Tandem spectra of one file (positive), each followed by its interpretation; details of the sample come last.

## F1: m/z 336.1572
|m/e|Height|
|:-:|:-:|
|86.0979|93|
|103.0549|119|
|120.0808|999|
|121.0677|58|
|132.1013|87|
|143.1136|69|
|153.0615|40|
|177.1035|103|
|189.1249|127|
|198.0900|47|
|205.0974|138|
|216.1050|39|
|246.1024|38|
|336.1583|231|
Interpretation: Low-mass fragments fit 120.0808 C8H10N+, 103.0549 C8H7+. Commonly read as 120.0808 (phenylalanine immonium), though other structures fit. No formula scored well. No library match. Retention time: 735 s.

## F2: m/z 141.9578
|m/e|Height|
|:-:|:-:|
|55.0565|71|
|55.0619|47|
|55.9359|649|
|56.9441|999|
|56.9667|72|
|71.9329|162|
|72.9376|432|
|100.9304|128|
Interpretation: Likely inorganic or metal-containing ion. Retention time: 737 s.

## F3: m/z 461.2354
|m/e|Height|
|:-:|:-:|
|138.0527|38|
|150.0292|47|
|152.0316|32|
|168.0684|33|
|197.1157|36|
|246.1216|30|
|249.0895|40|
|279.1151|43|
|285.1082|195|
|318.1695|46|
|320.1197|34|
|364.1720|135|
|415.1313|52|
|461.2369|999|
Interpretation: Ion C21H34N4NaO6+, likely [M+Na]+ of C21H34N4O6; structure open. This ion alone may not settle the call. Retention time: 737 s.
Peaks: 138.0527 = C5H9NNaO2+; 150.0292 = C6H4N3O2+; 197.1157 = C9H18NaO3+; 246.1216 = C11H17N3NaO2+; 320.1197 = C13H19N3NaO5+; 364.1720 = C17H27NNaO6+ loss of C4H7N3; 461.2369 = C21H34N4NaO6+ precursor

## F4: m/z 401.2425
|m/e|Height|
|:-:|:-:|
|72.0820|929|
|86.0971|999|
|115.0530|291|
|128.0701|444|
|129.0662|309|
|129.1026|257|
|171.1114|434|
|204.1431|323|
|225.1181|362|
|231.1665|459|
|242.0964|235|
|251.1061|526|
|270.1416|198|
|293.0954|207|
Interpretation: Low-mass fragments fit 86.0971 C5H12N+, 72.0820 C4H10N+. Commonly read as 86.0971 (leucine or isoleucine immonium), though other structures fit. No formula scored well. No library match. Retention time: 742 s.

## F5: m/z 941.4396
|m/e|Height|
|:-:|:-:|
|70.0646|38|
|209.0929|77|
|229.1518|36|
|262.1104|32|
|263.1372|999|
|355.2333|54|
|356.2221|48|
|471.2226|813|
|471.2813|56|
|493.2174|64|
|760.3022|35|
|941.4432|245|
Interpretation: Tentative composition C48H61N8O12+. Retention time: 743 s.
Peaks: 209.0929 = C10H13N2O3+; 941.4432 = C48H61N8O12+ precursor

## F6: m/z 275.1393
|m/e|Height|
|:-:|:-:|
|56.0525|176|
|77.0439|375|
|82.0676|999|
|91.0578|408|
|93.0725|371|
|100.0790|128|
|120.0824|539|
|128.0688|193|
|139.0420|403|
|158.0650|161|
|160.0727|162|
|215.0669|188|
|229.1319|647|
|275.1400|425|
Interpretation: Tentative composition C15H19N2O3+. Much of the strong signal is not assigned to this ion. Retention time: 744 s.

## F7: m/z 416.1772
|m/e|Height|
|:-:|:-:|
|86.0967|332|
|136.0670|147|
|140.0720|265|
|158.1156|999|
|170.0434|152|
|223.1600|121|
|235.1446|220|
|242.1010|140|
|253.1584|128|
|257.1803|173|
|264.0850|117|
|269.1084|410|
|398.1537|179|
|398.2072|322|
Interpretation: Low-mass fragments fit 86.0967 C5H12N+. Commonly read as 86.0967 (leucine or isoleucine immonium), though other structures fit. No formula scored well. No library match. Retention time: 746 s.

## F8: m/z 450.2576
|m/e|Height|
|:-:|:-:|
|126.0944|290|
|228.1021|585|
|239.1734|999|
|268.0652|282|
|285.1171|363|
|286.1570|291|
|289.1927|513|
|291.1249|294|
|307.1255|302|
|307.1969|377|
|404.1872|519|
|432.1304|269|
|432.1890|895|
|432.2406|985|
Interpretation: No formula scored well. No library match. Retention time: 746 s.

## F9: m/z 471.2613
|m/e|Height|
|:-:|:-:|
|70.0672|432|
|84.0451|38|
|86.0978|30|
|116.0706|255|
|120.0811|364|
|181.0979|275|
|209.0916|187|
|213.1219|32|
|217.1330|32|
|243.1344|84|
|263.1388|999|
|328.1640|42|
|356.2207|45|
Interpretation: Low-mass fragments fit 120.0811 C8H10N+, 116.0706 C5H10NO2+. Commonly read as 120.0811 (phenylalanine immonium), though other structures fit. No formula scored well. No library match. Retention time: 746 s.

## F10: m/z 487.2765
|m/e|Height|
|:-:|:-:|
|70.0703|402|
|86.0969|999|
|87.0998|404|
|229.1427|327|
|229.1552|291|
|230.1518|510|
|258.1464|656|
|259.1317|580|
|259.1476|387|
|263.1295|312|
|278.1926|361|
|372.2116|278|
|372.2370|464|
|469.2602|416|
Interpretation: Low-mass fragments fit 86.0969 C5H12N+. Commonly read as 86.0969 (leucine or isoleucine immonium), though other structures fit. No formula scored well. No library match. Retention time: 746 s.

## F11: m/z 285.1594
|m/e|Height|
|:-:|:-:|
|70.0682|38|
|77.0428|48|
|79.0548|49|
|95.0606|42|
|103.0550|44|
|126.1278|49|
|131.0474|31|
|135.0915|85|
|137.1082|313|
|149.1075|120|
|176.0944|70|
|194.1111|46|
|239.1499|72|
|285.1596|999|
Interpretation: Ion C17H21N2O2+, likely [M+H]+ of C17H20N2O2; structure open. Retention time: 747 s.
Peaks: 79.0548 = C6H7+; 95.0606 = C5H7N2+; 103.0550 = C8H7+; 126.1278 = C8H16N+; 135.0915 = C8H11N2+; 137.1082 = C8H13N2+; 149.1075 = C9H13N2+; 285.1596 = C17H21N2O2+ precursor

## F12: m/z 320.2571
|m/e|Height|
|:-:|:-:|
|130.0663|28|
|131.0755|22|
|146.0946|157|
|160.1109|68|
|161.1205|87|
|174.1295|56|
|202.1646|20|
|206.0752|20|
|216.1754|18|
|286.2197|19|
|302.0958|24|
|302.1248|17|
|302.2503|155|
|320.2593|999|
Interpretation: Ion C20H34NO2+, likely [M+H]+ of C20H33NO2; structure open. Retention time: 748 s.
Peaks: 130.0663 = C9H8N+; 160.1109 = C11H14N+; 216.1754 = C15H22N+; 302.2503 = C20H32NO+ loss of H2O; 320.2593 = C20H34NO2+ precursor

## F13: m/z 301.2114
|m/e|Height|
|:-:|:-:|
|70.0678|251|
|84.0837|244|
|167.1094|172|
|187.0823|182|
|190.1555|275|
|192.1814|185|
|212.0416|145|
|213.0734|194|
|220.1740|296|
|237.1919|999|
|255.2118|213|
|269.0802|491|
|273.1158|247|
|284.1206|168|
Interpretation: No formula scored well. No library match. Retention time: 749 s.

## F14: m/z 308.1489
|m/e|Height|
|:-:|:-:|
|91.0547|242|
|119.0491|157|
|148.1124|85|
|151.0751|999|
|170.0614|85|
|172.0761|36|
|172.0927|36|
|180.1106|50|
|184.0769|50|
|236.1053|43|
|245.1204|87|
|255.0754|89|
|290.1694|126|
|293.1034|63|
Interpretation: Tentative composition C16H22NO5+. Retention time: 749 s.
Peaks: 91.0547 = C7H7+; 119.0491 = C8H7O+; 148.1124 = C10H14N+; 151.0751 = C9H11O2+

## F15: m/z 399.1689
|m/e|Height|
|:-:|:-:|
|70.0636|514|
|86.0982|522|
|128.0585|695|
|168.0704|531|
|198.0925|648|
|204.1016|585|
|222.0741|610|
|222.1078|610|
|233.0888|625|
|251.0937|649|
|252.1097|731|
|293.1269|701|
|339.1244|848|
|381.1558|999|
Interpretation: No formula scored well. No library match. Retention time: 749 s.

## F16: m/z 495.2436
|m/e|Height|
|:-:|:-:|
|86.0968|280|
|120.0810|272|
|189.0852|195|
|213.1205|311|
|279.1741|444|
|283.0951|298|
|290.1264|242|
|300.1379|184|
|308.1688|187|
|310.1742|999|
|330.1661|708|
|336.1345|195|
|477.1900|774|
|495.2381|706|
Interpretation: Low-mass fragments fit 120.0810 C8H10N+, 86.0968 C5H12N+. Commonly read as 120.0810 (phenylalanine immonium), 86.0968 (leucine or isoleucine immonium), though other structures fit. No formula scored well. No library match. Retention time: 749 s.

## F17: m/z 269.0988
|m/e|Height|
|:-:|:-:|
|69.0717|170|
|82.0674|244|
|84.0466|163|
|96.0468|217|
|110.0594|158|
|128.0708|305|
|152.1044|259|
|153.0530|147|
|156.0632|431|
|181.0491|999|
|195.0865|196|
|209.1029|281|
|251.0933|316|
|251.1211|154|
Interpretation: No formula scored well. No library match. Retention time: 753 s.

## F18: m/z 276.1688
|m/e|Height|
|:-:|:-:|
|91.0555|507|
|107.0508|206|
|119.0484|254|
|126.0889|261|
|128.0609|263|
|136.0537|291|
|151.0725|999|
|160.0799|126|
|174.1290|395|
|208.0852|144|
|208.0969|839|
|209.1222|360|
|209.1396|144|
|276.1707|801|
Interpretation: Low-mass fragments fit 91.0555 C7H7+. Commonly read as 91.0555 (benzyl or tropylium), though other structures fit. No formula scored well. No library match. Retention time: 755 s.

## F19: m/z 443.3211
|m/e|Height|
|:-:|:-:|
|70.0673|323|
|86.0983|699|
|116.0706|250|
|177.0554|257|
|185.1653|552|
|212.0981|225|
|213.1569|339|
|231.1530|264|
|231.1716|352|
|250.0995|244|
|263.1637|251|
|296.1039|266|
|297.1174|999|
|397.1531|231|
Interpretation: Tentative composition C22H43N4O5+. Much of the strong signal is not assigned to this ion. Retention time: 756 s.

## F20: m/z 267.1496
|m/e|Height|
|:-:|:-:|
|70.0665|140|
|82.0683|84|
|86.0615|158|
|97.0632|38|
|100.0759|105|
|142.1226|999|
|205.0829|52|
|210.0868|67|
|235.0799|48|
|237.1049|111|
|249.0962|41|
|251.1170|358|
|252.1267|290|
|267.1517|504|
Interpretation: Ranked ion formulas (unconfirmed): C17H19N2O+ 0.76. The first would be C17H18N2O as [M+H]+. Assuming C17H19N2O+: fragment formulas: 251.1170 C16H15N2O+, 100.0759 C5H10NO+, 70.0665 C4H8N+. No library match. Retention time: 757 s.

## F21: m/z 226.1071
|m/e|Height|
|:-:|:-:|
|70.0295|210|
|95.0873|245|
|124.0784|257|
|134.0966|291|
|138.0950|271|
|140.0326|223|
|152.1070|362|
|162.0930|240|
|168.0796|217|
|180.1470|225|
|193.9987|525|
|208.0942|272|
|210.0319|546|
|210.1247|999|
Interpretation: Ion C11H16NO4+, likely [M+H]+ of C11H15NO4; structure open. Much of the strong signal is not assigned to this ion. Retention time: 758 s.

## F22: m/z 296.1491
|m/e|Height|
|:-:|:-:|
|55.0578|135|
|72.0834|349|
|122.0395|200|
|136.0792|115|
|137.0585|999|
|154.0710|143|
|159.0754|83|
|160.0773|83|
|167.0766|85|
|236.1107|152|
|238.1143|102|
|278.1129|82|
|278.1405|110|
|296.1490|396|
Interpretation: Ion C15H22NO5+, likely [M+H]+ of C15H21NO5; structure open. Retention time: 759 s.

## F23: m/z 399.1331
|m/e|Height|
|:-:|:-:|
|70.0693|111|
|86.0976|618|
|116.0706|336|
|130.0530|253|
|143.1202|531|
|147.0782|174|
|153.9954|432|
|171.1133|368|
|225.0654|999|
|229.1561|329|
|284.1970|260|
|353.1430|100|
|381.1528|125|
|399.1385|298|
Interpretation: Low-mass fragments fit 116.0706 C5H10NO2+, 86.0976 C5H12N+. Commonly read as 86.0976 (leucine or isoleucine immonium), though other structures fit. No formula scored well. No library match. Retention time: 759 s.

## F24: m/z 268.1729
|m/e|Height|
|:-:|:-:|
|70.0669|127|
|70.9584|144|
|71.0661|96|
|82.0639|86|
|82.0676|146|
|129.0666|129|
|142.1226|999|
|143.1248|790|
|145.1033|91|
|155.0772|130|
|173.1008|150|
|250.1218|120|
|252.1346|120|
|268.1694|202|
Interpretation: Composition C14H23N2O3+; not identified further. The selected precursor is its M+1 isotope peak. Retention time: 761 s.

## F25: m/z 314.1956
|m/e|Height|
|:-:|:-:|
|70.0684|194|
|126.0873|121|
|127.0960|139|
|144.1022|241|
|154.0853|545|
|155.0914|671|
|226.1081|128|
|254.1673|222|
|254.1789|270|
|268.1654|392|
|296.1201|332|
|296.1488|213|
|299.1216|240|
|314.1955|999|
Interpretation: Tentative composition C16H28NO5+. This spectrum alone may not be enough to confirm it. Retention time: 761 s.

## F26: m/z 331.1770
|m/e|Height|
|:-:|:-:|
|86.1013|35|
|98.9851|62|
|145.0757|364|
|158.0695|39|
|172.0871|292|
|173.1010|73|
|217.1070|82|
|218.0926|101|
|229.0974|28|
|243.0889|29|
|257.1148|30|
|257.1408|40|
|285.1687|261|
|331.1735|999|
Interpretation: Low-mass fragments fit 145.0757 C9H9N2+. No formula scored well. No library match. Retention time: 761 s.

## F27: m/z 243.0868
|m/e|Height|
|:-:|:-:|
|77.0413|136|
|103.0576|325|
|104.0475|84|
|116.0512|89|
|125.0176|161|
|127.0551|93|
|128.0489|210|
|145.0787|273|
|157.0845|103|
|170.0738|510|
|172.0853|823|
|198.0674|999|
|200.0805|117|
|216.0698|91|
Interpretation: Precursor loses HNCO to 200.0805. No formula scored well. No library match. Retention time: 762 s.

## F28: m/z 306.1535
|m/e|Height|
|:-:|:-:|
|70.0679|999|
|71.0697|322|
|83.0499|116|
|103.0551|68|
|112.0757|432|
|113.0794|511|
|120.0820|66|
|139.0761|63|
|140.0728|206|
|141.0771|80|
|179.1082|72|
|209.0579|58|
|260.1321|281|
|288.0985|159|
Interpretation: Low-mass fragments fit 120.0820 C8H10N+, 103.0551 C8H7+, 83.0499 C5H7O+. No formula scored well. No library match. Retention time: 762 s.

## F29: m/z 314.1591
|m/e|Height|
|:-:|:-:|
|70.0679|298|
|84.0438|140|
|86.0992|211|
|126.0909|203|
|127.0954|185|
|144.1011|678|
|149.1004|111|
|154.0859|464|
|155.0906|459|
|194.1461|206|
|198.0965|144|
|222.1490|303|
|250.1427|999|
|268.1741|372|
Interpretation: Tentative composition C15H24NO6+. Retention time: 764 s.
Peaks: 84.0438 = C4H6NO+; 126.0909 = C7H12NO+; 144.1011 = C7H14NO2+; 154.0859 = C8H12NO2+; 198.0965 = C6H16NO6+; 222.1490 = C13H20NO2+ loss of C2H4O4; 250.1427 = C14H20NO3+ loss of CH2O2 + H2O

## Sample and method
Source given for the study: vinegar
Instrument: Agilent 5977B,  TripleTOF5600
Run details: material: commercial vinegar
Study: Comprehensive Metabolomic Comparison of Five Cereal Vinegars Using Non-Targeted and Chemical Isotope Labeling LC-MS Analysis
